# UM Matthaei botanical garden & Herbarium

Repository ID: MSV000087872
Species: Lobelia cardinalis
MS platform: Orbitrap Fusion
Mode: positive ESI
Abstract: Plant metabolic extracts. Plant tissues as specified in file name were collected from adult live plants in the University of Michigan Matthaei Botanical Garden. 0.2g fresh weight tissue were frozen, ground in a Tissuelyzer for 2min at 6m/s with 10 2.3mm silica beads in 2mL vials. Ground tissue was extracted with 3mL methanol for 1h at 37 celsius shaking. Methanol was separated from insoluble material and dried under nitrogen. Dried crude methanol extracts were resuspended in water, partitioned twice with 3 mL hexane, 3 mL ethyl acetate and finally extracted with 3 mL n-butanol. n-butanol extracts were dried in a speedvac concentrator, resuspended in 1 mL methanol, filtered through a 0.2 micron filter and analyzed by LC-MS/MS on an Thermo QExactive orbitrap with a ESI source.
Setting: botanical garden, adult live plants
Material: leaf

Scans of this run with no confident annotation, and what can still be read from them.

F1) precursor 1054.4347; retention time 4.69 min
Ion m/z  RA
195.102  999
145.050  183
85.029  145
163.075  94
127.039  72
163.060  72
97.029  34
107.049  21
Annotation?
C46H72NO26+; most likely C23H34O13 as [2M+NH4]+. No structure assigned. Another ion of the same compound would help confirm this.
Peaks:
- 85.029 = C4H5O2+
- 127.039 = C6H7O3+
- 145.050 = C6H9O4+
- 163.060 = C6H11O5+
- 163.075 = C10H11O2+
- 195.102 = C11H15O3+

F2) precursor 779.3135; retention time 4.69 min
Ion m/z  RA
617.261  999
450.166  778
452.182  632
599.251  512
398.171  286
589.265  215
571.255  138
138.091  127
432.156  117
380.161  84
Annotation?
C39H47N4O13+; most likely C39H46N4O13 as [M+H]+. No structure assigned.
Peaks:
- 138.091 = C8H12NO+
- 380.161 = C21H22N3O4+
- 398.171 = C21H24N3O5+
- 432.156 = C24H22N3O5+
- 450.166 = C24H24N3O6+
- 452.182 = C24H26N3O6+
- 599.251 = C33H35N4O7+ (loss of C6H12O6)
- 617.261 = C33H37N4O8+ (loss of C6H10O5)

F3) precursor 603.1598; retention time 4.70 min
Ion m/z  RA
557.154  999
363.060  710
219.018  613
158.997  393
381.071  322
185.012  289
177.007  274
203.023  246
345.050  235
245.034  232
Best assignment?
Tentative composition C27H30NaO14+. What was isolated is the M+2 isotope of that ion.
